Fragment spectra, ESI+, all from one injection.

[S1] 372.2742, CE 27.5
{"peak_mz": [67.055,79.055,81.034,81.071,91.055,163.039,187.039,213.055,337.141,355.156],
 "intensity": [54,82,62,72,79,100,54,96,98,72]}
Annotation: Main product ions: 163.039 C9H7O3+, 91.055 C7H7+, 81.071 C6H9+, 79.055 C6H7+. Ion C20H38NO5+, likely [M+NH4]+ of C20H34O5; structure open. Confidence 0.77.

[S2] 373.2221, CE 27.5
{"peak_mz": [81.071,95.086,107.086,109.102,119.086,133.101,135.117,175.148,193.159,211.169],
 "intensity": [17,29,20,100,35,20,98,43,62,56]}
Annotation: Ion C19H33O7+, likely [M+H]+ of C19H32O7; structure open. Likely class: Fatty Acyls. Confidence 0.97.
Chance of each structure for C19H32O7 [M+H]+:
- CC1=CC(=O)CC(C)(C)C1CCC(C)OC1OC(CO)C(O)C(O)C1O: 0.12
- none of these: 0.88

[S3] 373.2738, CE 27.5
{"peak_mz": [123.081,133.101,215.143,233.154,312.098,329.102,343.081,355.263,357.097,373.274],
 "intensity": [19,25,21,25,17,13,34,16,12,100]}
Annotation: Ion formula C24H37O3+; adduct and structure open. Confidence 0.97.
Chance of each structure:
- Apocholic acid, CC(CCC(=O)O)C1CCC2=C3CCC4CC(O)CCC4(C)C3CC(O)C21C as [M+H-H2O]+: 0.07
- CCC(C(=O)OC)C1CCC2C3CCC4CC(=O)C=CC4(C)C3CCC12C as [M+H]+: 0.04
- none of these: 0.89

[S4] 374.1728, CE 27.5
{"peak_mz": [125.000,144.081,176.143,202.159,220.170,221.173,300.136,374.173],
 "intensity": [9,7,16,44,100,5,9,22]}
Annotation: Formula candidates: C17H29NO6P+ 0.27. Low-mass fragments fit 144.081 C10H10N+.

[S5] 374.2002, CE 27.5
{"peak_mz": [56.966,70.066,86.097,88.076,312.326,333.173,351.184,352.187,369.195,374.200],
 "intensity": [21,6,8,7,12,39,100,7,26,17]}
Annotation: Low-mass fragments fit 88.076 C4H10NO+, 86.097 C5H12N+.

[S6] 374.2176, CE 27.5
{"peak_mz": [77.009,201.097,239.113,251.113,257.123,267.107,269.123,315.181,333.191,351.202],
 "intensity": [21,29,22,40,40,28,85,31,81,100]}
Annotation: No confident match or formula.

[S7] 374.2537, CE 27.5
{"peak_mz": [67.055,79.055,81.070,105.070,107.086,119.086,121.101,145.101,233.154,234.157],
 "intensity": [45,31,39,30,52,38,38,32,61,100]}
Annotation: Fragment formulas: 107.086 C8H11+, 67.055 C5H7+. Best ion formula, uncertain: C19H36NO6+. Confidence 0.63.

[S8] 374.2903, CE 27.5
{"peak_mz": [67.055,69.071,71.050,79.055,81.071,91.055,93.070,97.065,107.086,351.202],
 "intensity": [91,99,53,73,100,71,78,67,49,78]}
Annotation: Main product ions: 81.071 C6H9+, 69.071 C5H9+. Ion C20H40NO5+, likely [M+NH4]+ of C20H36O5; structure open. Confidence 0.81.

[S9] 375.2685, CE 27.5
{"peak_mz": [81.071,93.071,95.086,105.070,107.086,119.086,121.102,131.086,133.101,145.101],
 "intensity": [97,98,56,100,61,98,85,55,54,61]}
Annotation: Best ion formula, uncertain: C27H35O+. Confidence 0.74.
Chance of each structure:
- 3-hydroxy-10'-apo-alpha-carotenal, CC(C=CC=O)=CC=CC=C(C)C=CC=C(C)C=CC1C(C)=CC(O)CC1(C)C as [M+H-H2O]+: 0.13
- CC(C=CC=O)=CC=CC=C(C)C=CC=C(C)C=CC1C(C)=CC=CC1(C)C as [M+H]+ (in silico): 0.09
- none of these: 0.78

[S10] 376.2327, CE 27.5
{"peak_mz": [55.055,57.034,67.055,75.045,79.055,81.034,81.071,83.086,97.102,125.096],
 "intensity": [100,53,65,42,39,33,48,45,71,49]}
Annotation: Peaks explained: 97.102 C7H13+, 67.055 C5H7+, 57.034 C3H5O+, 55.055 C4H7+. Best ion formula, uncertain: C18H34NO7+. Confidence 0.50.

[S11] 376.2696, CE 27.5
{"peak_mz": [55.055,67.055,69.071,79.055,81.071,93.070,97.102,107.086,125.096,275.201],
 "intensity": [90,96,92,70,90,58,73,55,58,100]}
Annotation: Main product ions: 275.201 C18H27O2+, 67.055 C5H7+. Ion C19H38NO6+, likely [M+NH4]+ of C19H34O6; structure open. Confidence 0.82.

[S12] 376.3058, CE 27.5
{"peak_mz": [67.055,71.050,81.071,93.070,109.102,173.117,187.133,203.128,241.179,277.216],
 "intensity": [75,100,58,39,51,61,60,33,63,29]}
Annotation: Fragment formulas: 187.133 C10H19O3+, 173.117 C9H17O3+, 109.102 C8H13+, 81.071 C6H9+, 71.050 C4H7O+, 67.055 C5H7+. Ion C20H42NO5+, likely [M+NH4]+ of C20H38O5; structure open. Confidence 0.89.

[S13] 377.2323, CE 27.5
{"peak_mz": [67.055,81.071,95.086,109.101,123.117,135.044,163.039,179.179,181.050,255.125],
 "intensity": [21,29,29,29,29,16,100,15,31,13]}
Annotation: Fragment formulas: 181.050 C9H9O4+, 163.039 C9H7O3+, 123.117 C9H15+, 109.101 C8H13+, 95.086 C7H11+, 81.071 C6H9+. Ion C22H33O5+, likely [M+H]+ of C22H32O5; structure open. Confidence 0.85.

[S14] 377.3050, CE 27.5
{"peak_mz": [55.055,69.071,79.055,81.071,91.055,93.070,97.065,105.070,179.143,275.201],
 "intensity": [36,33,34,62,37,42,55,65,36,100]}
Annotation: Low-mass fragments fit 105.070 C8H9+, 97.065 C6H9O+, 93.070 C7H9+, 91.055 C7H7+, 81.071 C6H9+.

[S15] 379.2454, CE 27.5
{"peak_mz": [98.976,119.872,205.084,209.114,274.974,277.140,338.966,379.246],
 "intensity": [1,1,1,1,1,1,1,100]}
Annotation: Ion C20H36NaO5+, likely [M+Na]+ of C20H36O5; structure open.

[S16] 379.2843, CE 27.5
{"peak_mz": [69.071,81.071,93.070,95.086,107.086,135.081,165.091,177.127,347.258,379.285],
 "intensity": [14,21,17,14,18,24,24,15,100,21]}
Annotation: Assigned ions: 347.258 C22H35O3+, 165.091 C10H13O2+, 135.081 C9H11O+, 107.086 C8H11+, 93.070 C7H9+, 81.071 C6H9+. Ion C23H39O4+, likely [M+H]+ of C23H38O4; structure open. Confidence 0.83.

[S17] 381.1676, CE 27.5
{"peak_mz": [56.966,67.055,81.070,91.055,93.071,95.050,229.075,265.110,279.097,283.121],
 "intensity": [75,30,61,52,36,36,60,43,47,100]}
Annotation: Low-mass fragments fit 95.050 C6H7O+, 81.070 C6H9+.

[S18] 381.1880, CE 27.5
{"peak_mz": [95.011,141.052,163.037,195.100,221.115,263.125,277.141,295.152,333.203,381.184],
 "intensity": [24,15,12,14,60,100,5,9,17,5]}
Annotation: Formula candidates: C18H30NaO7+ 0.11.

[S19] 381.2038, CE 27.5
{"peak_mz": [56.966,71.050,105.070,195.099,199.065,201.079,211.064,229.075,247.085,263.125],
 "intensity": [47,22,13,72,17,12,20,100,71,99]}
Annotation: Fragments: 263.125 C13H20NaO4+, 195.099 C9H16NaO3+, 105.070 C8H9+, 71.050 C4H7O+. Ion C22H30NaO4+, likely [M+Na]+ of C22H30O4; structure open.

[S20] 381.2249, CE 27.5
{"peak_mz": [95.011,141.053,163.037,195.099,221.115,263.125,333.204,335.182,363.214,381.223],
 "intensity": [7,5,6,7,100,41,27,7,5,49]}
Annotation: Assigned ions: 263.125 C13H20NaO4+, 221.115 C11H18NaO3+. Best ion formula, uncertain: C19H34NaO6+. Confidence 0.62.

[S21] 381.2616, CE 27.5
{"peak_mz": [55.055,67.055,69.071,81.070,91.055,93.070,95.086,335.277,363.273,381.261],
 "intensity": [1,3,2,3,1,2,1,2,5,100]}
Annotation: Low-mass fragments fit 95.086 C7H11+, 93.070 C7H9+, 91.055 C7H7+, 81.070 C6H9+.

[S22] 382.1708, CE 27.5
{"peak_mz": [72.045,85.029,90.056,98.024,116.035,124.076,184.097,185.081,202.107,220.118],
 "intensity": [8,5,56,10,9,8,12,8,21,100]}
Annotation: Fragment formulas: 220.118 C9H18NO5+, 202.107 C9H16NO4+, 184.097 C9H14NO3+, 116.035 C4H6NO3+, 98.024 C4H4NO2+, 90.056 C3H8NO2+. Tentatively CC(C)(COC1OC(CO)C(O)C(O)C1O)C(O)C(=O)NCCC(=O)O or a related isomer (C15H27NO10, [M+H]+). Confidence 0.67.
Chance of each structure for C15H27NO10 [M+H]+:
- CC(C)(COC1OC(CO)C(O)C(O)C1O)C(O)C(=O)NCCC(=O)O: 0.23
- none of these: 0.77

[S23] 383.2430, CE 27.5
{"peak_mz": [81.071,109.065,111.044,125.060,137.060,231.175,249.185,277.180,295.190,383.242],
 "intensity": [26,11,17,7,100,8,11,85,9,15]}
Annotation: Peaks explained: 277.180 C17H25O3+, 137.060 C8H9O2+, 111.044 C6H7O2+, 81.071 C6H9+. Ion C21H35O6+, likely [M+H]+ of C21H34O6; structure open. Confidence 0.81.

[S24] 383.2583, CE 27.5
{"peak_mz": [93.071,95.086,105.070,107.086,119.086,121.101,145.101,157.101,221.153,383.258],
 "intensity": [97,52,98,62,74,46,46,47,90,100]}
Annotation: Fragment formulas: 105.070 C8H9+, 93.071 C7H9+. Ion C25H35O3+, likely [M+H]+ of C25H34O3; structure open. Likely class: Prenol lipids. Confidence 0.74.
Chance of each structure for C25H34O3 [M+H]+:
- 5,6-epoxy-3-hydroxy-5,6-dihydro-12'-apo-beta-caroten-12'-al, CC(C=O)=CC=CC=C(C)C=CC=C(C)C=CC12OC1(C)CC(O)CC2(C)C: 0.25
- CC(C=O)=CC=CC=C(C)C=CC=C(C)C=C=C1C(C)(C)CC(O)CC1(C)O: 0.04
- CC(C=CC=C(C)C=CC1=C(C)C(=O)C(O)CC1(C)C)=CC=CC=C(C)CO (in silico): 0.03
- none of these: 0.68

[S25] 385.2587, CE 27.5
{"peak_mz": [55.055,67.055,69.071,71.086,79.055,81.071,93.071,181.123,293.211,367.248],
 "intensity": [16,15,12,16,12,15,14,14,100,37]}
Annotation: A weak lead: MG 18:3;O2, C21H36O6, [M+H]+. Confidence 0.58.

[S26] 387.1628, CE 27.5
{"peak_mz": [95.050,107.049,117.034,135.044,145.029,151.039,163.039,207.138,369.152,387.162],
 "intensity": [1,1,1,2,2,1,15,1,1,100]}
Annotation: Formula candidates: C16H28NaO9+ 0.62; C22H27O4S+ 0.34. The first would be C16H28O9 as [M+Na]+. Low-mass fragments fit 107.049 C7H7O+, 95.050 C6H7O+.

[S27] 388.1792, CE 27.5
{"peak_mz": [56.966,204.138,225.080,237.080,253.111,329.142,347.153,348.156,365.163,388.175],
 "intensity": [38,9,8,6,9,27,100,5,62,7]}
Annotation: Reads as calcium adduct ion (CaC17H33N2O3Cl+). Confidence 0.50.

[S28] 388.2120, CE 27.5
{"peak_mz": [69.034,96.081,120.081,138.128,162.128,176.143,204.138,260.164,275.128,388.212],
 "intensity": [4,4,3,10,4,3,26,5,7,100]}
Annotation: Tentatively Stemofoline, CCCCC12C3CC4C5C(C)C(=C6OC(=O)C(C)=C6OC)OC5(O3)C1CCN42 or a related isomer (C22H29NO5, [M+H]+). Confidence 0.51.
Chance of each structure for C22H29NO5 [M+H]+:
- Stemofoline, CCCCC12C3CC4C5C(C)C(=C6OC(=O)C(C)=C6OC)OC5(O3)C1CCN42: 0.33
- none of these: 0.67

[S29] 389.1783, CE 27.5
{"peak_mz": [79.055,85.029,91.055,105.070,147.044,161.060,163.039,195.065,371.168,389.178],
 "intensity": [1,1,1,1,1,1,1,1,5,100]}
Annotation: Main product ions: 371.168 C16H28NaO8+, 91.055 C7H7+. Best ion formula, uncertain: C16H30NaO9+. Confidence 0.78.

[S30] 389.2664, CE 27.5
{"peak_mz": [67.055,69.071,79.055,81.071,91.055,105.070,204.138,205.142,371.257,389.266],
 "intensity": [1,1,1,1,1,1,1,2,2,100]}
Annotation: Best ion formula, uncertain: C22H38NaO4+. Confidence 0.64.

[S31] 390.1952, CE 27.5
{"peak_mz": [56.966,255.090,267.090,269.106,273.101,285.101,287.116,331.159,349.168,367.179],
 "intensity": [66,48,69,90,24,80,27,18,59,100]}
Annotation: Likely metal adduct ion. Confidence 0.69.

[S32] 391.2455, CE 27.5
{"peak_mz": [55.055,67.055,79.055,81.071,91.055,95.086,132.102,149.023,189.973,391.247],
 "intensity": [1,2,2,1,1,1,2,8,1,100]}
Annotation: Fragments: 149.023 C8H5O3+, 95.086 C7H11+, 79.055 C6H7+, 67.055 C5H7+. Best ion formula, uncertain: C21H36NaO5+. Confidence 0.73.
Chance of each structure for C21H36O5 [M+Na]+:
- 1,4r-diacetoxy-2r-hydroxy-n-heptadec-16-yne, C#CCCCCCCCCCCCC(CC(O)COC(C)=O)OC(C)=O: 0.12
- [(2R,4R)-2-acetyloxy-1-hydroxyheptadec-16-yn-4-yl] acetate, C#CCCCCCCCCCCCC(CC(CO)OC(C)=O)OC(C)=O: 0.05
- none of these: 0.83

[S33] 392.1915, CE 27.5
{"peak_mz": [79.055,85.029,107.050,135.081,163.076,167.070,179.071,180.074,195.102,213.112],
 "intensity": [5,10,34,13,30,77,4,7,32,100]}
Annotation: Tentatively Dihydrosyringin, COc1cc(CCCO)cc(OC)c1OC1OC(CO)C(O)C(O)C1O or a related isomer (C17H26O9, [M+NH4]+). Confidence 0.58.
Chance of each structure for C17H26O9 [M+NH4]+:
- Dihydrosyringin, COc1cc(CCCO)cc(OC)c1OC1OC(CO)C(O)C(O)C1O: 0.58
- none of these: 0.42

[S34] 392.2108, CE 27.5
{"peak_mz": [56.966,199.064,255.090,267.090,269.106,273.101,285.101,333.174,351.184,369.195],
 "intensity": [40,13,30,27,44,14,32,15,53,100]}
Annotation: Reads as calcium adduct ion (CaC17H37N2O3Cl+). Confidence 0.67.
